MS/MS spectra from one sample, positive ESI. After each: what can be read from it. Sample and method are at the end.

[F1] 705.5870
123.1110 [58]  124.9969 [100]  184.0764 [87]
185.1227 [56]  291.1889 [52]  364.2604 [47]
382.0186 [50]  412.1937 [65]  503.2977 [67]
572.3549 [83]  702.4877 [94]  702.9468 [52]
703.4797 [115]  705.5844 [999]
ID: Ion formula probably C39H82N2O6P+. Observed at 17.6 min.

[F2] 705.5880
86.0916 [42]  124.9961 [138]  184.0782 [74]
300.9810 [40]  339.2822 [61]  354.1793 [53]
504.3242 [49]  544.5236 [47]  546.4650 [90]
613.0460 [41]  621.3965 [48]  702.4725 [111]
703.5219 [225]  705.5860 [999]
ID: Ion formula probably C39H82N2O6P+. Observed at 17.7 min.

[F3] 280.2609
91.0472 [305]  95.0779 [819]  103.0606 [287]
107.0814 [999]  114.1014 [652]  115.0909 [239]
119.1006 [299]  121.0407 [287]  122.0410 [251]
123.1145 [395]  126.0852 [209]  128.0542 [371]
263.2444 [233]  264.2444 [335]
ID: Ion formula probably C18H34NO+. This scan alone may not settle the call. Some main peaks are unassigned, so the spectrum may be mixed. Observed at 17.7 min.

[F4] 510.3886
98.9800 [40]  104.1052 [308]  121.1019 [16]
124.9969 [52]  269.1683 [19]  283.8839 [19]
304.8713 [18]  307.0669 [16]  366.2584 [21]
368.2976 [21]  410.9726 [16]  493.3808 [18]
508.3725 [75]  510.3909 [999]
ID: A weak lead: LPC O-18:0, C26H56NO6P, [M+H]+. Confidence 0.57. Observed at 17.9 min.
Peak assignments: 104.1052: C5H14NO+; 121.1019: C9H13+; 510.3909: C26H57NO6P+ (precursor)

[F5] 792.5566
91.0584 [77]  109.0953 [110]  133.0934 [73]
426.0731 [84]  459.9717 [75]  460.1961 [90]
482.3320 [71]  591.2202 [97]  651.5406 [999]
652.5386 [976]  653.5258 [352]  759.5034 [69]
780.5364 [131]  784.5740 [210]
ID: Ion formula probably C45H79NO8P+. Observed at 18.0 min.

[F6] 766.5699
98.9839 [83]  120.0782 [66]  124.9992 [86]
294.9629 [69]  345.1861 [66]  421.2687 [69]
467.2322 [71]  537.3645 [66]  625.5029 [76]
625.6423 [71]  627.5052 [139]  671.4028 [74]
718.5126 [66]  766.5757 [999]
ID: No confident formula. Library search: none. Observed at 18.0 min.

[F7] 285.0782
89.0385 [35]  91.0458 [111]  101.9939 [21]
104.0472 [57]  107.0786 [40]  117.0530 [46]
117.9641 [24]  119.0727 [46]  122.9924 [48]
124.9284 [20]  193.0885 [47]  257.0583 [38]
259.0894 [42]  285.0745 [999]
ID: Small ions: 117.0530 C5H9O3+, 89.0385 C7H5+. No confident formula. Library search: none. Observed at 18.0 min.

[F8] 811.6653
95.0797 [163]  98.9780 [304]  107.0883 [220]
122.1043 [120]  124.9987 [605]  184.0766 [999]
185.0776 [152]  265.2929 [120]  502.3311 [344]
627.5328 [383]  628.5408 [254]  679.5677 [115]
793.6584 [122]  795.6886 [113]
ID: Probably SM 42:3;O2, C47H91N2O6P, as [M+H]+. Confidence 0.74. Observed at 18.2 min.
Peak assignments: 184.0766: C12H10NO+; 502.3311: C26H49NO6P+; 628.5408: C37H75NO4P+; 793.6584: C47H90N2O5P+ (H2O lost)

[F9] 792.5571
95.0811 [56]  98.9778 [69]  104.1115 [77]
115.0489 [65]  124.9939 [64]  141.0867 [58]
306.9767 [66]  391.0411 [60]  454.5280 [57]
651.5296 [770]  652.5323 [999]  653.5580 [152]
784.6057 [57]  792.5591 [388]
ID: Ion formula probably C45H79NO8P+. This scan alone may not settle the call. Confidence 0.67. Observed at 18.3 min.

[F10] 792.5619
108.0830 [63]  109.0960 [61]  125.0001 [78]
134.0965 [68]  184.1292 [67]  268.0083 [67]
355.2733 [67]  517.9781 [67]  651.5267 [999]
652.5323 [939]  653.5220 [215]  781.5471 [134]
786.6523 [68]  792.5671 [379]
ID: Small ions: 134.0965 C9H12N+. No confident formula. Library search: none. Observed at 18.3 min.

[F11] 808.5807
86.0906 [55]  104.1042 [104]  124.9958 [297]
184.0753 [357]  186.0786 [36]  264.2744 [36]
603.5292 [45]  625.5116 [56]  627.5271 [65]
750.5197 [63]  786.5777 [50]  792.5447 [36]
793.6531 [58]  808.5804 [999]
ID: Ion C46H83NO8P+, likely [M+H]+ of C46H82NO8P; structure open. Observed at 18.5 min.

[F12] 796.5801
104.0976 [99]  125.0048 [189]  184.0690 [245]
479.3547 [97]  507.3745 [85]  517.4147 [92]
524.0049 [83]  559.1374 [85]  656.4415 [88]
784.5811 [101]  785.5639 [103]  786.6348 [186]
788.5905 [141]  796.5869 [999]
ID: Ion formula probably C45H83NO8P+. Observed at 18.5 min.

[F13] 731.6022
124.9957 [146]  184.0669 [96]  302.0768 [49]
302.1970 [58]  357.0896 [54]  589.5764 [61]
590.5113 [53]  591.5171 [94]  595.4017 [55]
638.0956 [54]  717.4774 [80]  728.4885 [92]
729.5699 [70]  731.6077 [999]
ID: Ion formula probably C41H84N2O6P+. Observed at 18.8 min.

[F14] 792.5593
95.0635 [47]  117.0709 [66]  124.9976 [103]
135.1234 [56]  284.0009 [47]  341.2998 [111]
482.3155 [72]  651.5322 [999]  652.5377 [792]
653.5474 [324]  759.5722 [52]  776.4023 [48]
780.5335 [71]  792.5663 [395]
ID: A weak lead: PE 40:6, C45H78NO8P, [M+H]+. This scan alone may not settle the call. Confidence 0.66. Observed at 18.8 min.
Peak assignments: 117.0709: C9H9+; 651.5322: C43H71O4+; 652.5377: C39H75NO4P+; 653.5474: C43H73O4+

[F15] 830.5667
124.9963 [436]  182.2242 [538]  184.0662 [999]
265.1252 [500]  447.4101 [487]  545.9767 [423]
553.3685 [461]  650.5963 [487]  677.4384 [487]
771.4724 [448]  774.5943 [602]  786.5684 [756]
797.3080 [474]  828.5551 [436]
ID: Ion formula probably C46H82NNaO8P+. This ion alone may not settle the call. Observed at 18.9 min.

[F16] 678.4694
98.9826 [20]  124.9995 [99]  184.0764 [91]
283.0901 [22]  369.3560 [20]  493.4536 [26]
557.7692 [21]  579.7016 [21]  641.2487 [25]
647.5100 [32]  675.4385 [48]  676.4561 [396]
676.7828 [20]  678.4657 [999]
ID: Ion formula probably C35H69NO9P+. Observed at 19.0 min.

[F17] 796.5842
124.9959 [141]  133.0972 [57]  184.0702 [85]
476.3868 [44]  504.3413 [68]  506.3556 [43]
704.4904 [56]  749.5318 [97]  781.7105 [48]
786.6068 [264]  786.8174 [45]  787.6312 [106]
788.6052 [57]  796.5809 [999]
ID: Ion formula probably C45H83NO8P+. Observed at 19.2 min.

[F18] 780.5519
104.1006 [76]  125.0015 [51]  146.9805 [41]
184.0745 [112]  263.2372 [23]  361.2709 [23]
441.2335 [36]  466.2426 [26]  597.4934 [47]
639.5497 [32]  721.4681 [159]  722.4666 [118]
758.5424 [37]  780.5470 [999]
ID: Probably PC 34:2, C42H80NO8P, as [M+Na]+. This ion alone may not settle the call. Confidence 0.75. Observed at 19.3 min.
Peak assignments: 146.9805: C2H5NaO4P+; 263.2372: C18H31O+; 441.2335: C21H39NaO6P+; 721.4681: C39H71NaO8P+ (C3H9N lost); 722.4666: C38H70NNaO8P+ (C4H10 lost); 780.5470: C42H80NNaO8P+ (precursor)

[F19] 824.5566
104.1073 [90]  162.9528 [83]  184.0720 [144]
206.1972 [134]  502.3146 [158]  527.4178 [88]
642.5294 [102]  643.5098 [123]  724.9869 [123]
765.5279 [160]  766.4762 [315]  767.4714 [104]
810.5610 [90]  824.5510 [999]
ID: Ion formula probably C44H84KNO8P+. This ion alone may not settle the call. Observed at 19.3 min.

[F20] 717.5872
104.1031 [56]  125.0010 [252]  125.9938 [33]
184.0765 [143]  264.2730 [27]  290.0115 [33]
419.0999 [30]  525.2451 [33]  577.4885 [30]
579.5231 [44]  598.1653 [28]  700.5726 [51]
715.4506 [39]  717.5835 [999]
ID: A weak lead: SM 35:1;O2, C40H81N2O6P, [M+H]+. Confidence 0.57. Observed at 19.3 min.
Peak assignments: 125.0010: C2H6O4P+; 125.9938: CH5NO4P+; 184.0765: C12H10NO+; 577.4885: C33H70O5P+; 717.5835: C40H82N2O6P+ (precursor)

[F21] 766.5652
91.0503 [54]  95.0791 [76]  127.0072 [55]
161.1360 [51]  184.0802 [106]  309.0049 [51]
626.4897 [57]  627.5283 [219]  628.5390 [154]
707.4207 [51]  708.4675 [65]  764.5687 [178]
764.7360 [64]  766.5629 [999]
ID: No confident formula. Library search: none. Observed at 19.4 min.

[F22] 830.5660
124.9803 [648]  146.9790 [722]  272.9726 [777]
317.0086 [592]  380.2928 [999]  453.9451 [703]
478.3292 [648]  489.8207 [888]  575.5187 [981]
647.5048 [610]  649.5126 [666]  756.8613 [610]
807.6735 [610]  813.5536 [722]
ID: A weak lead: PC 38:5, C46H82NO8P, [M+Na]+. This ion alone may not settle the call. Confidence 0.69. Observed at 19.6 min.

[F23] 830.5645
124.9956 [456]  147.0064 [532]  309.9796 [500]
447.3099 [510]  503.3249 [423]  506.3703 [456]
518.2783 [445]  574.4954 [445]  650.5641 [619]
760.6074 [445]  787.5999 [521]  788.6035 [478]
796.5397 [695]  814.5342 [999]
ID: Composition C46H82NNaO8P+; not identified further. This ion alone may not settle the call. Observed at 19.7 min.

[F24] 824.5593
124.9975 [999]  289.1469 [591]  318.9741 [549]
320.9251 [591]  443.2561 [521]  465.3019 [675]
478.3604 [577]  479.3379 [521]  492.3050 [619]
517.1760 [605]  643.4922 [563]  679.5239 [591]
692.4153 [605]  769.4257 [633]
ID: Ion formula probably C44H84KNO8P+. This ion alone may not settle the call. Observed at 19.7 min.

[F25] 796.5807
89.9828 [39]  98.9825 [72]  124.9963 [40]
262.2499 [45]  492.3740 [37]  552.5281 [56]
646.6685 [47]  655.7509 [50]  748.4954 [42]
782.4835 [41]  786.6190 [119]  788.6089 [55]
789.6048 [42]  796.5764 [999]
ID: Ion formula probably C45H83NO8P+. This scan alone may not settle the call. Observed at 19.7 min.

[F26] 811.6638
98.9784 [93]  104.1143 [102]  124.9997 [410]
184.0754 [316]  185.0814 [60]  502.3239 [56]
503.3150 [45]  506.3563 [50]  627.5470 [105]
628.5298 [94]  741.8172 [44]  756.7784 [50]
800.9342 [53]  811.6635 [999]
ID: Ion formula probably C47H92N2O6P+. Likely class: Sphingolipids. Confidence 0.74. Observed at 19.7 min.
Peak assignments: 124.9997: C2H6O4P+; 184.0754: C12H10NO+; 502.3239: C26H49NO6P+; 506.3563: C26H53NO6P+; 627.5470: C38H76O4P+; 811.6635: C47H92N2O6P+ (precursor)

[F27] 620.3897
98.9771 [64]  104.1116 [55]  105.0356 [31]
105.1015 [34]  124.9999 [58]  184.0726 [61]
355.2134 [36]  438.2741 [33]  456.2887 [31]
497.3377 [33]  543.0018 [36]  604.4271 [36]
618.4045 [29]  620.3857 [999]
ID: Ion formula probably C31H59NO9P+. Observed at 19.9 min.

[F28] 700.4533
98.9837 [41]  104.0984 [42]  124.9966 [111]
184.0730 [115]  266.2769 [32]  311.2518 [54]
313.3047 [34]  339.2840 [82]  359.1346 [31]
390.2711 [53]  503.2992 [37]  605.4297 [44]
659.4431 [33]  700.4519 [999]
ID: A weak lead: PS 31:2, C37H68NO10P, [M+H-H2O]+. Observed at 19.9 min.

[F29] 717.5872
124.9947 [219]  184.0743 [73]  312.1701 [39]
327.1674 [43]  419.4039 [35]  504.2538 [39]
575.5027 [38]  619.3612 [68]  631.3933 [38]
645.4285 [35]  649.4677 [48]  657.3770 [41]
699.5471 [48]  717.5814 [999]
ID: Ion formula probably C40H82N2O6P+. Observed at 20.0 min.

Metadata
Organism: Homo sapiens
Instrument: micrOTOF-Q II
Study design: Hospitalized patients with moderate or severe COVID-19 were enrolled in a randomized trial of chloroquine plus placebo versus chloroquine plus colchicine. Blood samples were profiled by LC-MS metabolomics to describe the clinical profile and systemic inflammation.
Material: blood
Extract: acetonitrile-methanol (1:1)
Clinical group: COVID-19 (SARS-CoV-2), hospitalized
Method: reverse phase C18, ESI positive, micrOTOF-Q II
Data set: Randomized clinical trial for the treatment of moderate to severe cases of the disease caused by the new coronavirus-2019 with chloroquine and placebo versus chloroquine and colchicine
